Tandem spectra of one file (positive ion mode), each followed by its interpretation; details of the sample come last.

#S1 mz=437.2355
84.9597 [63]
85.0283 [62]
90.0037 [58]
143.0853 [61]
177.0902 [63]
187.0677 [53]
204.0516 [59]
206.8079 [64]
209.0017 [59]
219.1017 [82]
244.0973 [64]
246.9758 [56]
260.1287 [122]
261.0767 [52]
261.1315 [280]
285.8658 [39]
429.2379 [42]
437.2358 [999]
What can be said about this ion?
The ion is C18H38NaO10+. Another ion of the same compound would help confirm this. CE 50.

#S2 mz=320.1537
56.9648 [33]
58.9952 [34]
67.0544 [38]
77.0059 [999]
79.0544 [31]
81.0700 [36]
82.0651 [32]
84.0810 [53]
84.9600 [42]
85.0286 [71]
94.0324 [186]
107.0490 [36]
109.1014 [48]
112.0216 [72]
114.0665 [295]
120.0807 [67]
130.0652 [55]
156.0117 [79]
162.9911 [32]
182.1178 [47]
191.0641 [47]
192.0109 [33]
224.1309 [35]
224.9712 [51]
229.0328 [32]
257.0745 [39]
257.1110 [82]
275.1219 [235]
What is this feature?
Low-mass fragments fit 130.0652 C9H8N+, 120.0807 C8H10N+, 114.0665 C4H8N3O+, 85.0286 C4H5O2+, 84.0810 C5H10N+. CE 40.

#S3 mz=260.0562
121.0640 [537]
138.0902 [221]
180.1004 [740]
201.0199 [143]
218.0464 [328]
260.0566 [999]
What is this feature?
Mass differences fit C2H2O to 218.0464, SO3 to 180.1004. CE 10.

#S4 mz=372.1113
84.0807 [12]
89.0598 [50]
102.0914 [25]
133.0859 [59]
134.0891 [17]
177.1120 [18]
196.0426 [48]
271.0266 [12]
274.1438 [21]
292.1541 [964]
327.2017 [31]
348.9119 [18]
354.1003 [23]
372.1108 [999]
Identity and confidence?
C16H22NO7S+; most likely C16H21NO7S as [M+H]+. No structure assigned. This scan alone may not settle the call. CE 15.
Peaks:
89.0598 C4H9O2+
133.0859 C6H13O3+
196.0426 C9H10NO2S+
292.1541 C16H22NO4+ (loss of SO3)
372.1108 C16H22NO7S+ (precursor)

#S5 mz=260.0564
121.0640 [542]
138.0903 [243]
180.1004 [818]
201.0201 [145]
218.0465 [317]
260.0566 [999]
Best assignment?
Mass differences fit C2H2O to 218.0465, SO3 to 180.1004. CE 15.

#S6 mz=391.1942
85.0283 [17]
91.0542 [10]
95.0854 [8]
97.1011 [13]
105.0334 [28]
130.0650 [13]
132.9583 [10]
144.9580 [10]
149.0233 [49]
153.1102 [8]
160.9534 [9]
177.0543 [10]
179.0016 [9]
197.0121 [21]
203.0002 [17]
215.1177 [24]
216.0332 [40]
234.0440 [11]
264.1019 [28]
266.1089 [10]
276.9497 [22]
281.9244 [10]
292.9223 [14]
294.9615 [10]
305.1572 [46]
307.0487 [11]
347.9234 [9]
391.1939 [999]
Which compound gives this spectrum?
Low-mass fragments fit 149.0233 C8H5O3+, 130.0650 C9H8N+, 105.0334 C7H5O+, 97.1011 C7H13+, 95.0854 C7H11+, 91.0542 C7H7+, 85.0283 C4H5O2+. Often a marker: 149.0233 (phthalate), 130.0650 (indole methylene), 105.0334 (benzoyl); isomers are possible. CE 40.

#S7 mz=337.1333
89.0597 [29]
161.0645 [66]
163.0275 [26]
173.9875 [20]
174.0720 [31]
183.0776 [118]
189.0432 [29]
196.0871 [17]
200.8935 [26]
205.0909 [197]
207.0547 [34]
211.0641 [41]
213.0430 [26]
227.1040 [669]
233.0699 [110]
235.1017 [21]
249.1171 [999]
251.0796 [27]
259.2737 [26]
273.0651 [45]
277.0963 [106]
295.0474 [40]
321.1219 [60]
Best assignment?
Tentative formulas, best first: C14H27O5P2+ (score 0.16, explains 57%). Mass differences fit C5H8O4 to 205.0909. CE 40.

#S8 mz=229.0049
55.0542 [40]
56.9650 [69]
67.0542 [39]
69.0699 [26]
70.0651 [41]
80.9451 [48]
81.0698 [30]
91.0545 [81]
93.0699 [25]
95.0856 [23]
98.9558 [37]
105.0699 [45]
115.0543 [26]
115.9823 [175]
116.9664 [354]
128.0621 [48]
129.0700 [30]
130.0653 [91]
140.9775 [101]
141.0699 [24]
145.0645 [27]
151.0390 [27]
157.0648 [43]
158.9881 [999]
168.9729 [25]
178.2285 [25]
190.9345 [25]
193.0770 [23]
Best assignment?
No annotation. CE 50.

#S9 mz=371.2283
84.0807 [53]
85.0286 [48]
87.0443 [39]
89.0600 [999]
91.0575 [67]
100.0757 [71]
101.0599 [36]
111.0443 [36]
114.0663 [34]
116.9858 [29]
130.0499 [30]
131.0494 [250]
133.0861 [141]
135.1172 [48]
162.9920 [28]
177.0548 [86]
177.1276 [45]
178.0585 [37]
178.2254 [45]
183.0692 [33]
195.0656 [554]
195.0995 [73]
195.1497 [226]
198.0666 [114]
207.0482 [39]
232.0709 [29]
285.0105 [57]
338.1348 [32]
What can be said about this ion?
Tentatively Octaethylene glycol, OCCOCCOCCOCCOCCOCCOCCOCCO (C16H34O9, [M+H]+). This scan alone may not settle the call. CE 40.
Ranked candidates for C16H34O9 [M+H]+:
Octaethylene glycol, OCCOCCOCCOCCOCCOCCOCCOCCO 0.53
none of these 0.47
Peaks:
85.0286 C4H5O2+
89.0600 C4H9O2+
131.0494 C9H7O+
133.0861 C6H13O3+
135.1172 C10H15+
177.0548 C10H9O3+
177.1276 C12H17O+
195.0656 C10H11O4+

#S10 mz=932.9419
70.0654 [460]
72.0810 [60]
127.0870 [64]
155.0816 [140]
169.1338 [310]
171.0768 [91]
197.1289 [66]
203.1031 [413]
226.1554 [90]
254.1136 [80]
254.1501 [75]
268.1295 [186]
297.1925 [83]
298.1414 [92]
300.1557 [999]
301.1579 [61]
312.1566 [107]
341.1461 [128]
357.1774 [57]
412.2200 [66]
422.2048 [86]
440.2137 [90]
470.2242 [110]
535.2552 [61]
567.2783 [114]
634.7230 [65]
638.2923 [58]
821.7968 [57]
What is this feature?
Low-mass fragments fit 171.0768 C7H11N2O3+, 169.1338 C9H17N2O+, 155.0816 C7H11N2O2+, 127.0870 C6H11N2O+, 72.0810 C4H10N+, 70.0654 C4H8N+. Often a marker: 70.0654 (proline immonium); isomers are possible. CE 30.

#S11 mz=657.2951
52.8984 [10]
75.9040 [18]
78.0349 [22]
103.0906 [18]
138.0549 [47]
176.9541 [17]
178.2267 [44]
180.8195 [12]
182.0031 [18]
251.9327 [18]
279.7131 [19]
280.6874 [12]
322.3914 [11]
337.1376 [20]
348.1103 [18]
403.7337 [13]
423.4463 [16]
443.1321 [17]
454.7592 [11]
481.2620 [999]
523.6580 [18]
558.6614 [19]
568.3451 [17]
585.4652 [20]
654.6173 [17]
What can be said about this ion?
C26H50NaO17+; most likely C26H50O17 as [M+Na]+. No structure assigned. Another ion of the same compound would help confirm this. CE 40.
Peaks:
481.2620 C20H42NaO11+

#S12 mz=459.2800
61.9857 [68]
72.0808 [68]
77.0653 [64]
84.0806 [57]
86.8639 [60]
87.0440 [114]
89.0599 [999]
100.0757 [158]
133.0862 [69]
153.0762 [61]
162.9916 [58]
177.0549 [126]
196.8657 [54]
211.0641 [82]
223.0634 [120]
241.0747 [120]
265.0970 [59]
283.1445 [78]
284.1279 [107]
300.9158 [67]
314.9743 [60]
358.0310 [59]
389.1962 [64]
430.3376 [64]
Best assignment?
Likely decaethylene glycol, OCCOCCOCCOCCOCCOCCOCCOCCOCCOCCO (C20H42O11, [M+H]+). This scan alone may not settle the call. CE 50.
Ranked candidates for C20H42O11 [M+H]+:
decaethylene glycol, OCCOCCOCCOCCOCCOCCOCCOCCOCCOCCO 0.78
none of these 0.22
Peaks:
87.0440 C4H7O2+
89.0599 C4H9O2+ (piece *CCOCCO)
133.0862 C6H13O3+ (piece *CCOCCOCCO)
153.0762 C5H13O5+
177.0549 C10H9O3+

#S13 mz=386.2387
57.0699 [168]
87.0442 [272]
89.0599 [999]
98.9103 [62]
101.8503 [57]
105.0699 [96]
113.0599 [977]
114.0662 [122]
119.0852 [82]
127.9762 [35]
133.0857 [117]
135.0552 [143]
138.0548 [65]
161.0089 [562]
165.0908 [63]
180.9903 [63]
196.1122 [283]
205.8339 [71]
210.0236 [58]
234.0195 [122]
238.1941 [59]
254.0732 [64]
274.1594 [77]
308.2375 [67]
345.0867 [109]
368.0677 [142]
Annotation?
Low-mass fragments fit 138.0548 C7H8NO2+, 135.0552 C7H7N2O+, 133.0857 C6H13O3+, 113.0599 C6H9O2+, 105.0699 C8H9+, 89.0599 C4H9O2+, 87.0442 C4H7O2+, 57.0699 C4H9+. Often a marker: 89.0599 (polyethylene glycol unit); isomers are possible. CE 40.

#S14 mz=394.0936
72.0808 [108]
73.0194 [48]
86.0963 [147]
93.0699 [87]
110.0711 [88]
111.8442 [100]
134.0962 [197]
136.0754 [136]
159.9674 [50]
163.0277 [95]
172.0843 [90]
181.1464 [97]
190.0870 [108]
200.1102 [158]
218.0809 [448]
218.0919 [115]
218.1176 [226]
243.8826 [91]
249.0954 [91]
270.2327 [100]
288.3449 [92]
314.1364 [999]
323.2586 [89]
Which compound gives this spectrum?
C16H21NNaO7S+; most likely C16H21NO7S as [M+Na]+. No structure assigned. Another ion of the same compound would help confirm this. CE 40.
Peaks:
72.0808 C4H10N+
86.0963 C5H12N+
93.0699 C7H9+
134.0962 C9H12N+
136.0754 C8H10NO+
159.9674 C2H3NNaO4S+
190.0870 C11H12NO2+
200.1102 C10H18NOS+
218.0809 C12H12NO3+
218.0919 C11H15NaO3+•
218.1176 C13H16NO2+
314.1364 C16H21NNaO4+ (loss of SO3)

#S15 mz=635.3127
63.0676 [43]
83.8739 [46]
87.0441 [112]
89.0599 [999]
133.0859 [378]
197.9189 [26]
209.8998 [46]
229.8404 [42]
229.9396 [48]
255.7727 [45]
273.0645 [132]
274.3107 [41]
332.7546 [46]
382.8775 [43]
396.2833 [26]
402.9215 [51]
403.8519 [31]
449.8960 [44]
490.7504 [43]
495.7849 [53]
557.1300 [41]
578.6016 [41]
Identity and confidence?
Best ion formula, uncertain: C26H51O17+. Another ion of the same compound would help confirm this. CE 40.
Peaks:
87.0441 C4H7O2+
89.0599 C4H9O2+
133.0859 C6H13O3+

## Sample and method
Study organism: Homo sapiens
Project: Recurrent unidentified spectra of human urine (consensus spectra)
